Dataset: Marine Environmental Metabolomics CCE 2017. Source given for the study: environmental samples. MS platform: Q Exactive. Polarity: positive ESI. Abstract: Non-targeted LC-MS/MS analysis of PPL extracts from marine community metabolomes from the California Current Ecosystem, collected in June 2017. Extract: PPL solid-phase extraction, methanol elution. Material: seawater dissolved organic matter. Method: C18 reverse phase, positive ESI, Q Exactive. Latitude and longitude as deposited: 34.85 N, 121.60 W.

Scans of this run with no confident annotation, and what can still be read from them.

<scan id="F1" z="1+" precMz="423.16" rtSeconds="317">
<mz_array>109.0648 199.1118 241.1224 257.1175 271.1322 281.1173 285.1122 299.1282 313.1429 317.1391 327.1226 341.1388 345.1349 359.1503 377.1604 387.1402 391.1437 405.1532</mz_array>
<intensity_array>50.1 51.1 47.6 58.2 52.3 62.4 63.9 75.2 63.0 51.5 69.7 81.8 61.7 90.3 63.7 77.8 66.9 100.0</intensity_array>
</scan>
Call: Reads as metal adduct ion. Estimated probability 0.60.

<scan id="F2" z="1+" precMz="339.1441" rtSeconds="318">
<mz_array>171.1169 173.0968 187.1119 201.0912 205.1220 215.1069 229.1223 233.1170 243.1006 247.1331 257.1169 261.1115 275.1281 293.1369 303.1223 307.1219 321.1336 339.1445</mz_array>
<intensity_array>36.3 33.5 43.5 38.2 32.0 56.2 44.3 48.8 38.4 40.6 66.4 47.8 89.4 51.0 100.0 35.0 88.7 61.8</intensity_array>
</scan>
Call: Small ions: 171.1169 C13H15+.

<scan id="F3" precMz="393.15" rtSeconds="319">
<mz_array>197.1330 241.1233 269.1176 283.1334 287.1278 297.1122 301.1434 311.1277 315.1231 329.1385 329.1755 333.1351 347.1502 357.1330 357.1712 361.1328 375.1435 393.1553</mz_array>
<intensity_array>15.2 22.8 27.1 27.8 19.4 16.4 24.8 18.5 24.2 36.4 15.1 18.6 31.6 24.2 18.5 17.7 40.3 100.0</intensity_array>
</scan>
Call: Probably not a sample metabolite as such: calcium adduct ion, CaC15H31NO6S+. Estimated probability 0.52.

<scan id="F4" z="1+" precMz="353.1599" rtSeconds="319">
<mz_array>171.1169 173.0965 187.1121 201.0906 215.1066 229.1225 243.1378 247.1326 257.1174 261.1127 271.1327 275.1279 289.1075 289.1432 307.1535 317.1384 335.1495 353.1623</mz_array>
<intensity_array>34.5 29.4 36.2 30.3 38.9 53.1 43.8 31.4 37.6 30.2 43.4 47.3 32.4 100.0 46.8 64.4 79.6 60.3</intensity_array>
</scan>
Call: Small ions: 171.1169 C13H15+.

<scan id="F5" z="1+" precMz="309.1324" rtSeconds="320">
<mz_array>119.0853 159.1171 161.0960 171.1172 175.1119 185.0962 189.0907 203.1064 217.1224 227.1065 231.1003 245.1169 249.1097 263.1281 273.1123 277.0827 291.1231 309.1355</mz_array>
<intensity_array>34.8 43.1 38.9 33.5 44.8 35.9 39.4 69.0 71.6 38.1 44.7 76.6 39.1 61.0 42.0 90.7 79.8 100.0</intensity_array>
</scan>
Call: Small ions: 171.1172 C13H15+, 159.1171 C12H15+, 119.0853 C9H11+.

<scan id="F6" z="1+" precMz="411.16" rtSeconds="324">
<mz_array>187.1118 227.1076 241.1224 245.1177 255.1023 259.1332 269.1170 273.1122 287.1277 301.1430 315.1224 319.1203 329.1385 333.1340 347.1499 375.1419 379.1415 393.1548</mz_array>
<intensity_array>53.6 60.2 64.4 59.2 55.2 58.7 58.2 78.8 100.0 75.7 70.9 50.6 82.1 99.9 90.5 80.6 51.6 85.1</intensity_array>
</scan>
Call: Probably not a sample metabolite as such: calcium adduct ion, CaC15H33NO7S+. Estimated probability 0.65.

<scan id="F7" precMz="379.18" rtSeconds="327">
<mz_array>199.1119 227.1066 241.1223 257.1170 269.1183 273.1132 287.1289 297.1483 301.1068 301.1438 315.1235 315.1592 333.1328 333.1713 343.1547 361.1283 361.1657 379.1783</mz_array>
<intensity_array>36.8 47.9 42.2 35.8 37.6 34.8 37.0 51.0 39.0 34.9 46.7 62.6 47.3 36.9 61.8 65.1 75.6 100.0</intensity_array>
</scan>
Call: Probably not a sample metabolite as such: calcium adduct ion, CaC16H34NO4Cl+. Estimated probability 0.53.

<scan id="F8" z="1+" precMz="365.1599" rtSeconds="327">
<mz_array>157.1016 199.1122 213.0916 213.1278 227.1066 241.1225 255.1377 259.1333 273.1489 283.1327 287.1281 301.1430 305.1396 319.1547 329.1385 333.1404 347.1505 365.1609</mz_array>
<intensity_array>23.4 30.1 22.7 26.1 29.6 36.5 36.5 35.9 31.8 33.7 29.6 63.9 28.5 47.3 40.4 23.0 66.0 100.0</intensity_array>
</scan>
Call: Small ions: 157.1016 C12H13+.

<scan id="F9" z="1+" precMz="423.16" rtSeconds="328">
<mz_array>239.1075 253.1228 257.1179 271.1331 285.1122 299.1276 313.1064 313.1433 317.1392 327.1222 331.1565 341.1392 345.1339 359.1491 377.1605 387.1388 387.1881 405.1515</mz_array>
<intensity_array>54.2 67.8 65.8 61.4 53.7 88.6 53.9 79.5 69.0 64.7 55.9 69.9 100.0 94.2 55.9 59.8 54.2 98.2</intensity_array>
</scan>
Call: Reads as metal adduct ion. Estimated probability 0.60.

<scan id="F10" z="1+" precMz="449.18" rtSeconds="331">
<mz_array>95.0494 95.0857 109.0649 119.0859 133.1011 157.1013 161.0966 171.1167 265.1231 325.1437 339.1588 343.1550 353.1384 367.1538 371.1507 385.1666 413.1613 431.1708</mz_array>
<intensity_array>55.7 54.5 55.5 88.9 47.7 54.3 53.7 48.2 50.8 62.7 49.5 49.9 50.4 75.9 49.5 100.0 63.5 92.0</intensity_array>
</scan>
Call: Small ions: 171.1167 C13H15+, 157.1013 C12H13+, 133.1011 C10H13+, 119.0859 C9H11+, 109.0649 C7H9O+, 95.0857 C7H11+, 95.0494 C6H7O+.

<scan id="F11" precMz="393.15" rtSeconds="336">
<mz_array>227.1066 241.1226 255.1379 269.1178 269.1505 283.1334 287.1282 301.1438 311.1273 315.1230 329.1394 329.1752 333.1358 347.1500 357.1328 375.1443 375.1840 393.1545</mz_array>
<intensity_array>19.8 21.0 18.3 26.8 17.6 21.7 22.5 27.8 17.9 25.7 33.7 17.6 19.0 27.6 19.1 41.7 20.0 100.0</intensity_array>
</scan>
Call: Probably not a sample metabolite as such: calcium adduct ion, CaC15H31NO6S+. Estimated probability 0.52.

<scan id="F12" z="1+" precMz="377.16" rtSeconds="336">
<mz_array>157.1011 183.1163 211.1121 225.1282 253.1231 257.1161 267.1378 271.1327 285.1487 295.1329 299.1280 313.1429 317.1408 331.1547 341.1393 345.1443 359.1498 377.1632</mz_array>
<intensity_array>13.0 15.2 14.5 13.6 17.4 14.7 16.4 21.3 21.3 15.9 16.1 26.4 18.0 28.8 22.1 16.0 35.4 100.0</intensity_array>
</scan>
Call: Small ions: 157.1011 C12H13+.

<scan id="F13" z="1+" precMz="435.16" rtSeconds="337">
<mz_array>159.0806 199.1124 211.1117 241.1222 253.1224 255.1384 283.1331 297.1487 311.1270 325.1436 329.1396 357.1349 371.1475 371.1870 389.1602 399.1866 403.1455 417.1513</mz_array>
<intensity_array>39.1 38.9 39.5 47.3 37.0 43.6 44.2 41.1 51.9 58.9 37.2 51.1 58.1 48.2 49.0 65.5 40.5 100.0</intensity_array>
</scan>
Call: Not annotated.

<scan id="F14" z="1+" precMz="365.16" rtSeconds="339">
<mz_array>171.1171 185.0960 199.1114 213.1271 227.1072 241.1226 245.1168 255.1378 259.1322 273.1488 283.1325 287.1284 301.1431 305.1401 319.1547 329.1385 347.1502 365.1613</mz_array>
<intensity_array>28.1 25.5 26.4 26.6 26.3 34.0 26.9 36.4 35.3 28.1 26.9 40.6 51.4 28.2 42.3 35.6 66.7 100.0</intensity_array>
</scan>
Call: Small ions: 171.1171 C13H15+.

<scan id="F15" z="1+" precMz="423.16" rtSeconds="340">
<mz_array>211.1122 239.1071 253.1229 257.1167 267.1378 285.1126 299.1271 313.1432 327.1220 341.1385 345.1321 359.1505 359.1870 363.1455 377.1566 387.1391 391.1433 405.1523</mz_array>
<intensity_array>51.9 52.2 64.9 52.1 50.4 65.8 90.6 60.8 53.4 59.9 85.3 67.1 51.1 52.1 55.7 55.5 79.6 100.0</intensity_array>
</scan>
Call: Probably not a sample metabolite as such: calcium adduct ion, CaC16H33NO7S+. Estimated probability 0.82.

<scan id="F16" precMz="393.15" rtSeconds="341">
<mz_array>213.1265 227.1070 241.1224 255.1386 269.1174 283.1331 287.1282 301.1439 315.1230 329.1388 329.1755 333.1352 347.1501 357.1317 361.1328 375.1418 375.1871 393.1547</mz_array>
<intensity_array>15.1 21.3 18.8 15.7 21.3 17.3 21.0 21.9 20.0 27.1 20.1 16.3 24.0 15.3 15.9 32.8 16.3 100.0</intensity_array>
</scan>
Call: Probably not a sample metabolite as such: calcium adduct ion, CaC15H31NO6S+. Estimated probability 0.52.

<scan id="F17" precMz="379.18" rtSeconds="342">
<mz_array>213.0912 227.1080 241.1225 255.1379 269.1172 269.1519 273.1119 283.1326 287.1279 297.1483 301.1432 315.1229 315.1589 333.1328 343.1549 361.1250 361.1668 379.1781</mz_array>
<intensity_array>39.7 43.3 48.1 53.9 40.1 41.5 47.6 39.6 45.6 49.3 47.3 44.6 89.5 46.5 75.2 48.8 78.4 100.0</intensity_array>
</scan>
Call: Probably not a sample metabolite as such: calcium adduct ion, CaC16H34NO4Cl+. Estimated probability 0.53.

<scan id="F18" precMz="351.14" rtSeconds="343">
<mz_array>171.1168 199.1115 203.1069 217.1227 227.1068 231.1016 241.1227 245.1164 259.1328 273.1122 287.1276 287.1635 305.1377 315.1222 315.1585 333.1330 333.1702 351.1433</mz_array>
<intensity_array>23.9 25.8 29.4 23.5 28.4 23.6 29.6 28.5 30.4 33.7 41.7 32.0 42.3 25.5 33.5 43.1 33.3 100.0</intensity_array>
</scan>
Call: Probably not a sample metabolite as such: calcium adduct ion, CaC18H28O2Cl+. Estimated probability 0.57.

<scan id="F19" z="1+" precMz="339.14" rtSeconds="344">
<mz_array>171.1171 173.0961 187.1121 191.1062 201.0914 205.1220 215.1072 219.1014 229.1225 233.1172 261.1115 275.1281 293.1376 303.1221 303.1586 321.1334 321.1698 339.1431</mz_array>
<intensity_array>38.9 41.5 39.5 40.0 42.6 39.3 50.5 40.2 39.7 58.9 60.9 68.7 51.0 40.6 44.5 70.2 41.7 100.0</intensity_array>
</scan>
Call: Probably not a sample metabolite as such: calcium adduct ion, CaC17H28O2Cl+. Estimated probability 0.50.

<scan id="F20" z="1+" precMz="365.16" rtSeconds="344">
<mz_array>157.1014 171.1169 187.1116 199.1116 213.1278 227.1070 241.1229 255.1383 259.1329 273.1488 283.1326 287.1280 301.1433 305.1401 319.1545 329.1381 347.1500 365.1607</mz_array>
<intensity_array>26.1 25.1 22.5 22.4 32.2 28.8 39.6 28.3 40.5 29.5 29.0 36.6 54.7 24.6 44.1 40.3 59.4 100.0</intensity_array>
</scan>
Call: Small ions: 171.1169 C13H15+, 157.1014 C12H13+.

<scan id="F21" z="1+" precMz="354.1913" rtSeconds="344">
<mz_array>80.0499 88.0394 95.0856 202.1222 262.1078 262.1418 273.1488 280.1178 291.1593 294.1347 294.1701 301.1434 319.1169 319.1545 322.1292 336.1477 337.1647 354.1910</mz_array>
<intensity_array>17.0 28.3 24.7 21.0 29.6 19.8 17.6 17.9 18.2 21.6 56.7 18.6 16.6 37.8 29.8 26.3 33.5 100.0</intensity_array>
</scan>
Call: Small ions: 95.0856 C7H11+, 88.0394 C3H6NO2+, 80.0499 C5H6N+.

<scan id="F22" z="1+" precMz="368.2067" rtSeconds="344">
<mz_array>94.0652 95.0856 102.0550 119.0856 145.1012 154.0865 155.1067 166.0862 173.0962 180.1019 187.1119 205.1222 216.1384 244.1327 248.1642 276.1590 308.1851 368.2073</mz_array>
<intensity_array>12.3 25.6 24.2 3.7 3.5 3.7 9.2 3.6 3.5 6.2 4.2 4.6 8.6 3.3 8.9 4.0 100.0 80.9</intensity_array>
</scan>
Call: Small ions: 155.1067 C9H15O2+, 102.0550 C4H8NO2+, 95.0856 C7H11+, 94.0652 C6H8N+.

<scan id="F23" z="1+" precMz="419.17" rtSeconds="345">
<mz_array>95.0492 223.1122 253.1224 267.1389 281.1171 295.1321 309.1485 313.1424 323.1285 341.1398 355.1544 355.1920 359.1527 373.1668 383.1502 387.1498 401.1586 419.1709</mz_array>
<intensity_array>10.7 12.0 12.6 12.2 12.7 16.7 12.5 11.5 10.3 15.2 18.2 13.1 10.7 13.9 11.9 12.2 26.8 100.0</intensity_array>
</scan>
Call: Reads as metal adduct ion. Estimated probability 0.69.

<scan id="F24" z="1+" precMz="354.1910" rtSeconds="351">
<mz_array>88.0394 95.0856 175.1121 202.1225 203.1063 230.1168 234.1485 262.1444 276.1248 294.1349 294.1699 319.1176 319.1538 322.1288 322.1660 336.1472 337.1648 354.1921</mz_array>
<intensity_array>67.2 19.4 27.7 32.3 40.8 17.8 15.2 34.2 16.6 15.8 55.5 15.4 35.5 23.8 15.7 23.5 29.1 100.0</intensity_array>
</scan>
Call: Small ions: 95.0856 C7H11+, 88.0394 C3H6NO2+.

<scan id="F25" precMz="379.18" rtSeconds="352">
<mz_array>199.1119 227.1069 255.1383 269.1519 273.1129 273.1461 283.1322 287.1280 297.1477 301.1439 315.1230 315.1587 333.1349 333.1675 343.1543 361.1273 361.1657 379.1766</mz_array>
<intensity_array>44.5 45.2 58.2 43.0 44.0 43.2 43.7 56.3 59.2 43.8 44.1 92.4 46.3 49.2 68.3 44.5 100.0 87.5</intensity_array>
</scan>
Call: Probably not a sample metabolite as such: calcium adduct ion, CaC16H34NO4Cl+. Estimated probability 0.55.
